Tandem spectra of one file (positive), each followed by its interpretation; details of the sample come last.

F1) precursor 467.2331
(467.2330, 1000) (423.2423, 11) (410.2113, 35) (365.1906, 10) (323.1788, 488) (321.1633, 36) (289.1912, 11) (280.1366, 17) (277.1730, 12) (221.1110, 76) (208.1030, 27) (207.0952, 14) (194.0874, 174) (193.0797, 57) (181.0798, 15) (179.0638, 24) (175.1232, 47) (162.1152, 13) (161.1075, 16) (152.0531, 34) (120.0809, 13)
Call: Tentative formulas, best first: C22H35N4O5S+ (score 0.15, explains 100%). RT 7.8 min.

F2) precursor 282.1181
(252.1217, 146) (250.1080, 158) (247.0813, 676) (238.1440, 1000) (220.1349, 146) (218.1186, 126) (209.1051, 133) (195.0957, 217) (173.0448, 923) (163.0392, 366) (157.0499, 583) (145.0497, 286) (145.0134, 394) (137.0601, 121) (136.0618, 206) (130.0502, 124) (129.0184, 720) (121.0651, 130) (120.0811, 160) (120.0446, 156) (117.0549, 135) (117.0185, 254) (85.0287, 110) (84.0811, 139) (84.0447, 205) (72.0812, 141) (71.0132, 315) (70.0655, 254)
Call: Best ion formula, uncertain: C10H20NO8+. A better scan would help confirm this. Confidence 0.83. RT 7.7 min.
Peak assignments: 71.0132 C3H3O2+; 85.0287 C4H5O2+; 117.0185 C4H5O4+; 117.0549 C5H9O3+; 121.0651 C8H9O+; 129.0184 C5H5O4+; 137.0601 C8H9O2+; 145.0134 C5H5O5+; 145.0497 C6H9O4+; 157.0499 C7H9O4+; 163.0392 C9H7O3+; 173.0448 C7H9O5+; 247.0813 C10H15O7+

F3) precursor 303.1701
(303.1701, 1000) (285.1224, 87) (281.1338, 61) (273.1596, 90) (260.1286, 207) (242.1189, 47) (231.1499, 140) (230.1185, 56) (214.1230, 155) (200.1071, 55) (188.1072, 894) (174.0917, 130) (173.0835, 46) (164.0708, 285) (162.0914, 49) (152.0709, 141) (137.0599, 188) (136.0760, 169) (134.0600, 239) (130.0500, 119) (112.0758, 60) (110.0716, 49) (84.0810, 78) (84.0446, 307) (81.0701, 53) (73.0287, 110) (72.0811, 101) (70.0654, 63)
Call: Best ion formula, uncertain: C17H23N2O3+. A better scan would help confirm this. Confidence 0.73. RT 7.8 min.
Peak assignments: 70.0654 C4H8N+; 72.0811 C4H10N+; 73.0287 C3H5O2+; 81.0701 C6H9+; 84.0446 C4H6NO+; 84.0810 C5H10N+; 112.0758 C6H10NO+; 130.0500 C5H8NO3+; 134.0600 C8H8NO+; 136.0760 C8H10NO+; 137.0599 C8H9O2+; 152.0709 C8H10NO2+; 162.0914 C10H12NO+; 164.0708 C9H10NO2+; 174.0917 C11H12NO+; 188.1072 C12H14NO+; 200.1071 C13H14NO+; 214.1230 C14H16NO+; 230.1185 C14H16NO2+; 231.1499 C14H19N2O+; 242.1189 C15H16NO2+; 260.1286 C15H18NO3+; 273.1596 C16H21N2O2+; 303.1701 precursor

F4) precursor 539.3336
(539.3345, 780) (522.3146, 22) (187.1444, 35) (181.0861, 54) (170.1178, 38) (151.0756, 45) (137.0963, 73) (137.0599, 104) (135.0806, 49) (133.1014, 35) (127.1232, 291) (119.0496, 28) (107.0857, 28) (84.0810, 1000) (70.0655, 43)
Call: Best ion formula, uncertain: C28H47N2O8+. Confidence 0.51. RT 7.8 min.
Peak assignments: 70.0655 C4H8N+; 84.0810 C5H10N+; 127.1232 C7H15N2+; 135.0806 C9H11O+; 137.0599 C8H9O2+; 137.0963 C9H13O+; 151.0756 C9H11O2+; 181.0861 C10H13O3+; 539.3345 precursor

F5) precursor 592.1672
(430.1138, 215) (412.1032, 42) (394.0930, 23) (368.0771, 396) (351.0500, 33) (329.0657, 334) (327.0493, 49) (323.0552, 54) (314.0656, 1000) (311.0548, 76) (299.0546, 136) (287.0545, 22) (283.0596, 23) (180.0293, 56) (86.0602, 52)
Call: Best ion formula, uncertain: C27H30NO14+. Confidence 0.50. RT 7.8 min.
Peak assignments: 86.0602 C4H8NO+; 180.0293 C8H6NO4+; 299.0546 C16H11O6+; 311.0548 C17H11O6+; 314.0656 C16H12NO6+; 323.0552 C18H11O6+; 327.0493 C17H11O7+; 329.0657 C17H13O7+; 368.0771 C19H14NO7+; 412.1032 C21H18NO8+; 430.1138 C21H20NO9+

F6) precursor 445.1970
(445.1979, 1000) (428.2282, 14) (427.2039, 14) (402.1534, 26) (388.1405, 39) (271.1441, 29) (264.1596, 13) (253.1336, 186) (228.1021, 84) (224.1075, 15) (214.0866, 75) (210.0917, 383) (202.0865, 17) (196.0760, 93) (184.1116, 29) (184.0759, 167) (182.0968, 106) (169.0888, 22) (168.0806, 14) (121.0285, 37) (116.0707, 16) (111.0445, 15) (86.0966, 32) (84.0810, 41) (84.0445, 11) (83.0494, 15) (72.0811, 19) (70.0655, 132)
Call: Tentative formulas, best first: C23H29N2O7+ (score 0.65, explains 97%). Top candidate: [M+H]+ of C23H28N2O7. If C23H29N2O7+: assigned ions: 388.1405 C20H22NO7+, 271.1441 C16H19N2O2+, 253.1336 C16H17N2O+, 228.1021 C14H14NO2+, 224.1075 C15H14NO+, 214.0866 C13H12NO2+, 210.0917 C14H12NO+, 202.0865 C12H12NO2+, 196.0760 C13H10NO+, 184.1116 C13H14N+, 184.0759 C12H10NO+, 182.0968 C13H12N+, 121.0285 C7H5O2+, 116.0707 C5H10NO2+, 86.0966 C5H12N+, 84.0810 C5H10N+, 83.0494 C5H7O+, 72.0811 C4H10N+, 70.0655 C4H8N+. RT 7.6 min.

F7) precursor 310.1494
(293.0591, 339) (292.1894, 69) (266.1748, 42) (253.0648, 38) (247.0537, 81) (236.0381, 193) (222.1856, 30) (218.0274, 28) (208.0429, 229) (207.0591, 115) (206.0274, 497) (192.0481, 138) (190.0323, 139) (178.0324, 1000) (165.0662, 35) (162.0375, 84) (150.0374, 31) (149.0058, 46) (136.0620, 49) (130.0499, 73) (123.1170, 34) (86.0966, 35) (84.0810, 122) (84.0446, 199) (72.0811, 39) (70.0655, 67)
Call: Low-mass fragments fit 130.0499 C5H8NO3+, 84.0810 C5H10N+, 84.0446 C4H6NO+, 70.0655 C4H8N+. Possible markers: 84.0446 (glutamate or glutamine fragment). RT 7.7 min.

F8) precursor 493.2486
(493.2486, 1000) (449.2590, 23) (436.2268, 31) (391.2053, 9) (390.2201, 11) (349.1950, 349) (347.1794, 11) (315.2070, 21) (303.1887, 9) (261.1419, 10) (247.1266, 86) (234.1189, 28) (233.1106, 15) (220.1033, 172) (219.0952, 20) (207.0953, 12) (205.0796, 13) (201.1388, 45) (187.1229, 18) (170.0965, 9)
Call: Tentative formulas, best first: C24H37N4O5S+ (score 0.11, explains 100%). RT 7.9 min.

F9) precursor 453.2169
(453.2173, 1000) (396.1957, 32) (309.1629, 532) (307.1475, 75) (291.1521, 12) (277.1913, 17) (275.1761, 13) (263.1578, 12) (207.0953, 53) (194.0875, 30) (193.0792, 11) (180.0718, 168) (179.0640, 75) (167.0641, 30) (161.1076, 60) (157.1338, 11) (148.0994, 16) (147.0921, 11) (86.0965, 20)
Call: Tentative formulas, best first: C21H33N4O5S+ (score 0.14, explains 100%). Low-mass fragments fit 161.1076 C10H13N2+. RT 7.8 min.

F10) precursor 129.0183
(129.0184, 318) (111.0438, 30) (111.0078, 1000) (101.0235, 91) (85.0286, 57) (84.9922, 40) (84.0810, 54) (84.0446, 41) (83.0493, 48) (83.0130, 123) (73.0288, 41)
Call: Ion C5H5O4+, likely [M+H]+ of C5H4O4; structure open. Confidence 0.89. RT 7.7 min.
Peak assignments: 73.0288 C3H5O2+; 83.0130 C4H3O2+; 85.0286 C4H5O2+; 101.0235 C4H5O3+; 111.0078 C5H3O3+; 129.0184 precursor

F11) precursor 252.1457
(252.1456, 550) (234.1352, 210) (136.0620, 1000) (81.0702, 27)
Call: Ion C11H18N5O2+, likely [M+H]+ of C11H17N5O2; structure open. Confidence 0.87. RT 7.7 min.
Peak assignments: 136.0620 C5H6N5+; 234.1352 C11H16N5O+; 252.1456 precursor

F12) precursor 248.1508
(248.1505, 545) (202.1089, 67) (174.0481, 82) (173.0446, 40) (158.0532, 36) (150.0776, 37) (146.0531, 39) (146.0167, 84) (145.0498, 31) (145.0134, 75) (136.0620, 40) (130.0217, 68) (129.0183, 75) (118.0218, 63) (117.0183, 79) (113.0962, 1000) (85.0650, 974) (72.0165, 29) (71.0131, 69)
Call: Low-mass fragments fit 113.0962 C7H13O+, 85.0650 C5H9O+, 71.0131 C3H3O2+. RT 7.6 min.

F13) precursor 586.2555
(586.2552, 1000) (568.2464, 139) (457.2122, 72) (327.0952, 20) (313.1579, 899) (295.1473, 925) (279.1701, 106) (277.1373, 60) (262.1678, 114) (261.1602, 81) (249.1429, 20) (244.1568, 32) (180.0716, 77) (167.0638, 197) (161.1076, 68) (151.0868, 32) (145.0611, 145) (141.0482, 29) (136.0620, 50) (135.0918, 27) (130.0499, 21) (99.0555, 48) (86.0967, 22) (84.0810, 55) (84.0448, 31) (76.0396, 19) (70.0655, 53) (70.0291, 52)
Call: Tentative formulas, best first: C25H40N5O9S+ (score 0.09, explains 100%). Neutral losses: H2O to 568.2464. Low-mass fragments fit 161.1076 C10H13N2+, 145.0611 C5H9N2O3+, 136.0620 C5H6N5+, 99.0555 C4H7N2O+, 84.0810 C5H10N+, 70.0655 C4H8N+, 70.0291 C3H4NO+. RT 7.9 min.

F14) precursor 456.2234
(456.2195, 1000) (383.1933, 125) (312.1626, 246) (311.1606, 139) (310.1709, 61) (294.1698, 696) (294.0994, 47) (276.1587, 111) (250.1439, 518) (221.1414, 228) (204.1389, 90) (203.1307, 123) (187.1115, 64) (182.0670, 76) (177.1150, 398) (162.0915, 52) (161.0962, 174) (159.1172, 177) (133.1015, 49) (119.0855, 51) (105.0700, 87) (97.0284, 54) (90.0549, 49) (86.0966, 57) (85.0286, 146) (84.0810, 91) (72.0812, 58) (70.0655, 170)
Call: Neutral losses: C6H10O5 to 294.1698. Low-mass fragments fit 159.1172 C12H15+, 133.1015 C10H13+, 119.0855 C9H11+, 105.0700 C8H9+, 97.0284 C5H5O2+, 90.0549 C3H8NO2+, 86.0966 C5H12N+, 85.0286 C4H5O2+, 84.0810 C5H10N+, 72.0812 C4H10N+, 70.0655 C4H8N+. Possible markers: 70.0655 (proline immonium). RT 7.8 min.

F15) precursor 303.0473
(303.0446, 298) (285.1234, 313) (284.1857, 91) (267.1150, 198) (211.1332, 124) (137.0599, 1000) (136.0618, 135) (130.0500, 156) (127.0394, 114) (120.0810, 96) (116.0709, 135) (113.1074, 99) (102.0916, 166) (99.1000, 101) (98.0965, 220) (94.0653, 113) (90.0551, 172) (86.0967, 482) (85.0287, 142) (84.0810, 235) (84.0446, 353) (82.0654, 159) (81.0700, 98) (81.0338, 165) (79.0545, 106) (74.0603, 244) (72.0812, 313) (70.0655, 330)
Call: Tentative formulas, best first: C11H15N2O4S2+ (score 0.38, explains 82%). Low-mass fragments fit 130.0500 C5H8NO3+, 127.0394 C6H7O3+, 116.0709 C5H10NO2+, 102.0916 C5H12NO+, 98.0965 C6H12N+, 94.0653 C6H8N+, 90.0551 C3H8NO2+, 86.0967 C5H12N+, 85.0287 C4H5O2+, 84.0810 C5H10N+, 84.0446 C4H6NO+, 82.0654 C5H8N+, 81.0700 C6H9+, 81.0338 C5H5O+, 79.0545 C6H7+, 74.0603 C3H8NO+, 72.0812 C4H10N+, 70.0655 C4H8N+. Possible markers: 86.0967 (leucine or isoleucine immonium), 84.0810 (lysine or pipecolate immonium), 84.0446 (glutamate or glutamine fragment). RT 7.6 min.

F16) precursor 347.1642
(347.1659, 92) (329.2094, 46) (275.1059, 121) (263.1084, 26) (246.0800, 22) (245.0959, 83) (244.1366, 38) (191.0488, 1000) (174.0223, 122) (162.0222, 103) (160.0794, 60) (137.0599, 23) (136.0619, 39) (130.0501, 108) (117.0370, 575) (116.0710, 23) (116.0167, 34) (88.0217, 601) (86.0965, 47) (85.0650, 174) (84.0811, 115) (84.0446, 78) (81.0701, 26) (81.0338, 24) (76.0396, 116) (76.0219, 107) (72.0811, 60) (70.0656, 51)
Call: Tentative formulas, best first: C15H27N2O5S+ (score 0.18, explains 94%). Low-mass fragments fit 130.0501 C5H8NO3+, 85.0650 C5H9O+, 84.0811 C5H10N+, 84.0446 C4H6NO+, 76.0396 C2H6NO2+, 72.0811 C4H10N+, 70.0656 C4H8N+. RT 7.8 min.

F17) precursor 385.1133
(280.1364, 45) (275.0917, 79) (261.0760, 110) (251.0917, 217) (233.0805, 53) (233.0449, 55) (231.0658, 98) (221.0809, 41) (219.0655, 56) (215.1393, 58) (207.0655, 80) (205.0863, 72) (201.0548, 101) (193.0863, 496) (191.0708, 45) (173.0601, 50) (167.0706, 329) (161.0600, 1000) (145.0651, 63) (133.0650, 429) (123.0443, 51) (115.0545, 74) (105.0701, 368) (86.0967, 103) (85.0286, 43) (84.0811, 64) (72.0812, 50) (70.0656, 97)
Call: Low-mass fragments fit 123.0443 C7H7O2+, 115.0545 C9H7+, 105.0701 C8H9+, 86.0967 C5H12N+, 84.0811 C5H10N+, 72.0812 C4H10N+, 70.0656 C4H8N+. RT 7.9 min.

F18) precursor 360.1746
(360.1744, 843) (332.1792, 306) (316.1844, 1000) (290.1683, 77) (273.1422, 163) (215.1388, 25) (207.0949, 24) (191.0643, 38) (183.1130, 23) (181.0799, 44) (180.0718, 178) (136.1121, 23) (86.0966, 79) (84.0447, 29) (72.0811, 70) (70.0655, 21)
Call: Tentative formulas, best first: C19H26N3O2S+ (score 0.77, explains 97%). Top candidate: [M+H]+ of C19H25N3O2S. If C19H26N3O2S+: assigned ions: 332.1792 C18H26N3OS+, 316.1844 C18H26N3S+, 290.1683 C16H24N3S+, 273.1422 C16H21N2S+, 181.0799 C9H13N2S+, 86.0966 C5H12N+, 72.0811 C4H10N+. Neutral losses: CO to 332.1792, CO2 to 316.1844. RT 7.8 min.

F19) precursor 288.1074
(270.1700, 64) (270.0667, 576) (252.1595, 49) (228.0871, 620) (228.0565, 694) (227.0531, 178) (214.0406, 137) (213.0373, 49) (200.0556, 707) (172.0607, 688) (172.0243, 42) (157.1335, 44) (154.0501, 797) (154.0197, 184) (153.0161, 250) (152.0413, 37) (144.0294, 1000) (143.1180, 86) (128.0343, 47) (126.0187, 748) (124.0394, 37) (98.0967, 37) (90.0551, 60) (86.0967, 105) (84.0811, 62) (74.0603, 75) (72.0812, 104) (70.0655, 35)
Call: Tentative formulas, best first: C12H18NO7+ (score 0.34, explains 62%). Neutral losses: C2H4O2 to 228.0871. Low-mass fragments fit 154.0501 C7H8NO3+, 126.0187 C5H4NO3+, 90.0551 C3H8NO2+, 86.0967 C5H12N+, 84.0811 C5H10N+, 74.0603 C3H8NO+, 72.0812 C4H10N+. RT 7.7 min.

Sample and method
Study organism: Solanum lycopersicum
MS platform: Q Exactive
Sample metadata: material: soil; extract: methanol-water (1:1); method: Scherzo column, positive ESI, Q Exactive
Study: Tomato Endophyte Positive Mode
Repository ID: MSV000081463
